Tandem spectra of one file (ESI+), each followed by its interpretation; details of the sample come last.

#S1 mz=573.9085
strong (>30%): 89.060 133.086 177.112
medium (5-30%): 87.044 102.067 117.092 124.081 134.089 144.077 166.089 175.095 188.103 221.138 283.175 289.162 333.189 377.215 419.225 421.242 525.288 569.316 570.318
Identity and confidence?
Small ions: 117.092 C6H13O2+, 89.060 C4H9O2+, 87.044 C4H7O2+. No formula scored well. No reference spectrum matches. Retention time: 489 s.

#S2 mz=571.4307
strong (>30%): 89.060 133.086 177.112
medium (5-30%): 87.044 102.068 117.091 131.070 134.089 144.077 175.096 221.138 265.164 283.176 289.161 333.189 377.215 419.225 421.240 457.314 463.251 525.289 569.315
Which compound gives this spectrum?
Small ions: 117.091 C6H13O2+, 89.060 C4H9O2+, 87.044 C4H7O2+. Ranked ion formulas (unconfirmed): C31H59N2O7+ (score 0.12, explains 59%). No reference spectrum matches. Retention time: 489 s.

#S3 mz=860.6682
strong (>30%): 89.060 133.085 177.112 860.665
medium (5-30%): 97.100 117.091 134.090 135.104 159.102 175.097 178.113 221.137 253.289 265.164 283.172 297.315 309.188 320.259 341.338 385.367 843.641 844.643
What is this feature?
Likely formula C44H90O14 ([M+NH4]+, ion C44H94NO14+). (p = 0.72). Retention time: 499 s.
Peak assignments: 860.665 = C44H94NO14+ precursor; 843.641 = C44H91O14+ (loss of NH3); 385.367 = C24H49O3+; 320.259 = C20H34NO2+; 297.315 = C20H41O+; 265.164 = C12H25O6+; 253.289 = C18H37+; 221.137 = C10H21O5+; 175.097 = C8H15O4+; 159.102 = C8H15O3+; 117.091 = C6H13O2+; 97.100 = C7H13+; 89.060 = C4H9O2+
Structure candidates for C44H90O14 [M+NH4]+, most likely first: CCCCCCCCCCCCCCCCCCOCCOCCOCCOCCOCCOCCOCCOCCOCCOCCOCCOCCOCCO 0.33; something else 0.67

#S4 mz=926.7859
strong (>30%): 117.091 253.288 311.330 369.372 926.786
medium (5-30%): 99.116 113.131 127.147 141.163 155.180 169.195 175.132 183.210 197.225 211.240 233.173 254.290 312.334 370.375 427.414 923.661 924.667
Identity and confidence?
Tentative composition C51H108NO12+. (p = 0.67). Retention time: 504 s.
Peak assignments: 926.786 = C51H108NO12+ precursor; 427.414 = C27H55O3+; 369.372 = C24H49O2+; 311.330 = C21H43O+; 253.288 = C18H37+; 197.225 = C14H29+; 183.210 = C13H27+; 169.195 = C12H25+; 155.180 = C11H23+; 141.163 = C10H21+; 117.091 = C6H13O2+; 99.116 = C7H15+
Structure candidates for C51H104O12 [M+NH4]+, most likely first: CCCCCCCCCCCCCCCCCCOCC(C)OCC(C)OCC(C)OCC(C)OCC(C)OCC(C)OCC(C)OCC(C)OCC(C)OCC(C)OCC(C)O (in silico) 0.13; something else 0.87

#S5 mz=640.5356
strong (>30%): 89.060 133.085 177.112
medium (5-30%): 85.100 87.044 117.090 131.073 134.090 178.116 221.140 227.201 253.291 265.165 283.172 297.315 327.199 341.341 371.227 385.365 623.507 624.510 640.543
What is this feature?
[M+NH4]+ of C34H70O9; a weak lead is CCCCCCCCCCCCCCCCCCOCCOCCOCCOCCOCCOCCOCCOCCO or something close to it. (p = 0.51). Retention time: 505 s.
Peak assignments: 640.543 = C34H74NO9+ precursor; 623.507 = C34H71O9+ (loss of NH3); 371.227 = C16H35O9+; 341.341 = C22H45O2+; 297.315 = C20H41O+; 265.165 = C12H25O6+; 227.201 = C14H27O2+; 87.044 = C4H7O2+; 85.100 = C6H13+
Structure candidates for C34H70O9 [M+NH4]+, most likely first: CCCCCCCCCCCCCCCCCCOCCOCCOCCOCCOCCOCCOCCOCCO 0.51; something else 0.49

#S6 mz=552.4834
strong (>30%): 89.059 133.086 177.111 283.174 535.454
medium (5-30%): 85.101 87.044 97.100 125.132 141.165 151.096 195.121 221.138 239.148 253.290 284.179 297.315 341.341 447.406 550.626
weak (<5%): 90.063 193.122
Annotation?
[M+NH4]+ of C30H62O7; a weak lead is CCCCCCCCCCCCCCCCCCOCCOCCOCCOCCOCCOCCO or something close to it. (p = 0.51). Retention time: 506 s.
Peak assignments: 535.454 = C30H63O7+ (loss of NH3); 447.406 = C26H55O5+; 297.315 = C20H41O+; 283.174 = C12H27O7+; 253.290 = C18H37+; 239.148 = C10H23O6+; 193.122 = C12H17O2+; 151.096 = C6H15O4+; 125.132 = C9H17+; 87.044 = C4H7O2+; 85.101 = C6H13+
Structure candidates for C30H62O7 [M+NH4]+, most likely first: CCCCCCCCCCCCCCCCCCOCCOCCOCCOCCOCCOCCO 0.38; something else 0.62

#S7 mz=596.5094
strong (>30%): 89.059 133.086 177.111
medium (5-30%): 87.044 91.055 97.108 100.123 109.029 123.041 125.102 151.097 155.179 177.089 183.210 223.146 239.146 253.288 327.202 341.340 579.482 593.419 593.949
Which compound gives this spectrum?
Tentative composition C32H70NO8+. (p = 0.65). Retention time: 507 s.
Peak assignments: 579.482 = C32H67O8+ (loss of NH3); 327.202 = C14H31O8+; 253.288 = C18H37+; 183.210 = C13H27+; 155.179 = C11H23+; 151.097 = C6H15O4+; 109.029 = C6H5O2+; 87.044 = C4H7O2+
Structure candidates for C32H66O8 [M+NH4]+, most likely first: CCCCCCCCCCCCCCCCCCOCCOCCOCCOCCOCCOCCOCCO 0.27; something else 0.73

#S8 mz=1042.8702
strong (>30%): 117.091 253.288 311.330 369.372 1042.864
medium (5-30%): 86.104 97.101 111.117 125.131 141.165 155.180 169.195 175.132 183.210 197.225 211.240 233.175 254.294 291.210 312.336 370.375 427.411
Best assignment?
Likely formula C57H116O14 ([M+NH4]+, ion C57H120NO14+). (p = 0.77). Retention time: 513 s.
Peak assignments: 1042.864 = C57H120NO14+ precursor; 369.372 = C24H49O2+; 311.330 = C21H43O+; 291.210 = C22H27+; 253.288 = C18H37+; 233.175 = C12H25O4+; 183.210 = C13H27+; 175.132 = C9H19O3+; 169.195 = C12H25+; 155.180 = C11H23+; 141.165 = C10H21+; 117.091 = C6H13O2+; 111.117 = C8H15+; 97.101 = C7H13+
Structure candidates for C57H116O14 [M+NH4]+, most likely first: CCCCCCCCCCCCCCCCCCOCC(C)OCC(C)OCC(C)OCC(C)OCC(C)OCC(C)OCC(C)OCC(C)OCC(C)OCC(C)OCC(C)OCC(C)OCC(C)O (in silico) 0.13; CCCCCCCCCCCCCCCCCCOC(C)COC(C)COC(C)COC(C)COC(C)COC(C)COC(C)COC(C)COC(C)COC(C)COC(C)COC(C)COC(C)CO (in silico) 0.03; something else 0.84

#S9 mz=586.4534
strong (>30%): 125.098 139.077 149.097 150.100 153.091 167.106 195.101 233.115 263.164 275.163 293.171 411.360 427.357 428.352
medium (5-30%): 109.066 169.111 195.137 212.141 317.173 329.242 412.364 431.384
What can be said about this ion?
Small ions: 109.066 C7H9O+. No formula scored well. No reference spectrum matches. Retention time: 514 s.

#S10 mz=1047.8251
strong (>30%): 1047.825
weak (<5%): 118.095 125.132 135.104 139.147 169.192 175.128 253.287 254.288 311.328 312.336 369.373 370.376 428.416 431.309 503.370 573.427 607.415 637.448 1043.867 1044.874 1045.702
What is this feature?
Tentative composition C57H116NaO14+. This ion alone may not settle the call. Retention time: 515 s.

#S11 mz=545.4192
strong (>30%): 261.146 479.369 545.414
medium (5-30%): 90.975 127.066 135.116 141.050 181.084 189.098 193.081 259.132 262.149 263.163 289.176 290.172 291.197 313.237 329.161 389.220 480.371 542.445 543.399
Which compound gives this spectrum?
Tentative composition C32H58NaO5+. A better scan would help confirm this. (p = 0.78). Retention time: 529 s.
Peak assignments: 545.414 = C32H58NaO5+ precursor; 479.369 = C27H52NaO5+ (loss of C5H6); 313.237 = C18H33O4+; 291.197 = C18H27O3+; 289.176 = C16H26NaO3+; 261.146 = C14H22NaO3+; 181.084 = C8H14NaO3+

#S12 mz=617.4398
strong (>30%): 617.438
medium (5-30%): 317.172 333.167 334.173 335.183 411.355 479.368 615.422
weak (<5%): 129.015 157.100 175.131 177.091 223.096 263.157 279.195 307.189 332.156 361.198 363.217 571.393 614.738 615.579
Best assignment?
No formula scored well. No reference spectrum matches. Retention time: 532 s.

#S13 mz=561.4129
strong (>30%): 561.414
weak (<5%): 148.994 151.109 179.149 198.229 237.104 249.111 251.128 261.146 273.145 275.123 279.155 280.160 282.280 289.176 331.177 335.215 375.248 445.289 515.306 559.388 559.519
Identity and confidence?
Tentative composition C32H58NaO6+. This ion alone may not settle the call. Retention time: 534 s.

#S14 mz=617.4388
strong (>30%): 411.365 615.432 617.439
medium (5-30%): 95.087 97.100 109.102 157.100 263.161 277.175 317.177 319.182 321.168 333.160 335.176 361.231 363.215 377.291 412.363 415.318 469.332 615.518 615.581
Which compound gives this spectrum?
Small ions: 109.102 C8H13+, 95.087 C7H11+. No formula scored well. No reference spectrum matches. Retention time: 534 s.

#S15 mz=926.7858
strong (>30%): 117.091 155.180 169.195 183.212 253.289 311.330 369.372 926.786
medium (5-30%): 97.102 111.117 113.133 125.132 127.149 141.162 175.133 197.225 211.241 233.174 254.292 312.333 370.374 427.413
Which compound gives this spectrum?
Tentative composition C51H108NO12+. (p = 0.67). Retention time: 535 s.
Peak assignments: 926.786 = C51H108NO12+ precursor; 427.413 = C27H55O3+; 369.372 = C24H49O2+; 311.330 = C21H43O+; 253.289 = C18H37+; 233.174 = C12H25O4+; 211.241 = C15H31+; 183.212 = C13H27+; 175.133 = C9H19O3+; 169.195 = C12H25+; 155.180 = C11H23+; 127.149 = C9H19+; 125.132 = C9H17+; 117.091 = C6H13O2+; 113.133 = C8H17+; 111.117 = C8H15+; 97.102 = C7H13+
Structure candidates for C51H104O12 [M+NH4]+, most likely first: CCCCCCCCCCCCCCCCCCOCC(C)OCC(C)OCC(C)OCC(C)OCC(C)OCC(C)OCC(C)OCC(C)OCC(C)OCC(C)OCC(C)O (in silico) 0.13; something else 0.87

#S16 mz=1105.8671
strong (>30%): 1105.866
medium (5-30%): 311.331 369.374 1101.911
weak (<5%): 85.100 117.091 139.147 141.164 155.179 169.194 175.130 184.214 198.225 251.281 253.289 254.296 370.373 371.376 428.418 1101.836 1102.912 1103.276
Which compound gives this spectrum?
Tentative composition C60H122NaO15+. This ion alone may not settle the call. Retention time: 536 s.

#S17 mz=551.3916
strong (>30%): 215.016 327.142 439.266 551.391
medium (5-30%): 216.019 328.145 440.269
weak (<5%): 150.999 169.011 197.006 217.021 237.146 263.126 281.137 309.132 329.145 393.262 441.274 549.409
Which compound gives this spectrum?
Likely formula C30H56O7 ([M+Na]+, ion C30H56NaO7+). (p = 0.84). Retention time: 538 s.
Peak assignments: 551.391 = C30H56NaO7+ precursor; 439.266 = C22H40NaO7+; 327.142 = C14H24NaO7+; 215.016 = C6H8NaO7+
Structure candidates for C30H56O7 [M+Na]+, most likely first: tris(2-ethylhexyl) 2-hydroxypropane-1,2,3-tricarboxylate, CCCCC(CC)COC(=O)CC(O)(CC(=O)OCC(CC)CCCC)C(=O)OCC(CC)CCCC 0.10; trioctan-3-yl 2-hydroxypropane-1,2,3-tricarboxylate, CCCCCC(CC)OC(=O)CC(O)(CC(=O)OC(CC)CCCCC)C(=O)OC(CC)CCCCC 0.07; CC(C)(C)CC(C)(C)OC(=O)CC(O)(CC(=O)OC(C)(C)CC(C)(C)C)C(=O)OC(C)(C)CC(C)(C)C 0.06; trioctan-4-yl 2-hydroxypropane-1,2,3-tricarboxylate, CCCCC(CCC)OC(=O)CC(O)(CC(=O)OC(CCC)CCCC)C(=O)OC(CCC)CCCC 0.05; trioctan-2-yl 2-hydroxypropane-1,2,3-tricarboxylate, CCCCCCC(C)OC(=O)CC(O)(CC(=O)OC(C)CCCCCC)C(=O)OC(C)CCCCCC 0.04; something else 0.68

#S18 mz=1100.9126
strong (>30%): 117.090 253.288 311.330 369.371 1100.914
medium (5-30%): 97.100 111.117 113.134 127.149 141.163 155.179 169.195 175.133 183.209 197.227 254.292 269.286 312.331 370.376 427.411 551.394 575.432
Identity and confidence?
Likely formula C60H122O15 ([M+NH4]+, ion C60H126NO15+). (p = 0.81). Retention time: 539 s.
Peak assignments: 1100.914 = C60H126NO15+ precursor; 369.371 = C24H49O2+; 311.330 = C21H43O+; 269.286 = C18H37O+; 253.288 = C18H37+; 197.227 = C14H29+; 175.133 = C9H19O3+; 169.195 = C12H25+; 155.179 = C11H23+; 141.163 = C10H21+; 127.149 = C9H19+; 117.090 = C6H13O2+; 111.117 = C8H15+
Structure candidates for C60H122O15 [M+NH4]+, most likely first: CCCCCCCCCCCCCCCCCCOCC(C)OCC(C)OCC(C)OCC(C)OCC(C)OCC(C)OCC(C)OCC(C)OCC(C)OCC(C)OCC(C)OCC(C)OCC(C)OCC(C)O (in silico) 0.13; CCCCCCCCCCCCCCCCCCOC(C)COC(C)COC(C)COC(C)COC(C)COC(C)COC(C)COC(C)COC(C)COC(C)COC(C)COC(C)COC(C)COC(C)CO (in silico) 0.04; something else 0.83

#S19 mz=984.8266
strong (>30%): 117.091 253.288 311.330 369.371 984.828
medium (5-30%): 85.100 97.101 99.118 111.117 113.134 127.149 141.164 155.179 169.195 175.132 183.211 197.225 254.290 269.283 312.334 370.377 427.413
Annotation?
Tentative composition C54H114NO13+. (p = 0.53). Retention time: 543 s.
Peak assignments: 984.828 = C54H114NO13+ precursor; 427.413 = C27H55O3+; 369.371 = C24H49O2+; 311.330 = C21H43O+; 269.283 = C18H37O+; 253.288 = C18H37+; 183.211 = C13H27+; 175.132 = C9H19O3+; 169.195 = C12H25+; 155.179 = C11H23+; 141.164 = C10H21+; 127.149 = C9H19+; 117.091 = C6H13O2+; 111.117 = C8H15+; 97.101 = C7H13+; 85.100 = C6H13+
Structure candidates for C54H110O13 [M+NH4]+, most likely first: CCCCCCCCCCCCCCCCCCOCC(C)OCC(C)OCC(C)OCC(C)OCC(C)OCC(C)OCC(C)OCC(C)OCC(C)OCC(C)OCC(C)OCC(C)O (in silico) 0.11; something else 0.89

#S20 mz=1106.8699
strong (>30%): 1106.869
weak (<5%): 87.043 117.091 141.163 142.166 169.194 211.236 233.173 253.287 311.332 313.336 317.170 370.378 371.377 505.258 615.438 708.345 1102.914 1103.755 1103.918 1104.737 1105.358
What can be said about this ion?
Small ions: 169.194 C12H25+, 141.163 C10H21+, 117.091 C6H13O2+. No formula scored well. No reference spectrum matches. Retention time: 544 s.

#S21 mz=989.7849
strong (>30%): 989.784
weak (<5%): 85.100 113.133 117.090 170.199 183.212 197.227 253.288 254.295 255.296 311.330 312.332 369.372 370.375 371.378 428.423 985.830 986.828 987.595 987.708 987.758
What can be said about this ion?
Small ions: 113.133 C8H17+, 85.100 C6H13+. No formula scored well. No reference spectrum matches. Retention time: 546 s.

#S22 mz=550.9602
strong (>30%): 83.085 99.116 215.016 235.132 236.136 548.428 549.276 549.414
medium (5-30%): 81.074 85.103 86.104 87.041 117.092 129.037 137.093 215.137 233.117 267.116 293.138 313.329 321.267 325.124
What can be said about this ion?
Small ions: 117.092 C6H13O2+, 99.116 C7H15+, 83.085 C6H11+. No formula scored well. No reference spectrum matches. Retention time: 550 s.

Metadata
Species: Homo sapiens
Mass spectrometer: maXis
Side: Right
Treatment: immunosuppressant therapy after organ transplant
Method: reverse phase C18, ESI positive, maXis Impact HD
Material: hand skin swab
Clinical group: transplant recipients, chronic illness
Extract: methanol 100%
Time: clinic visit
Project: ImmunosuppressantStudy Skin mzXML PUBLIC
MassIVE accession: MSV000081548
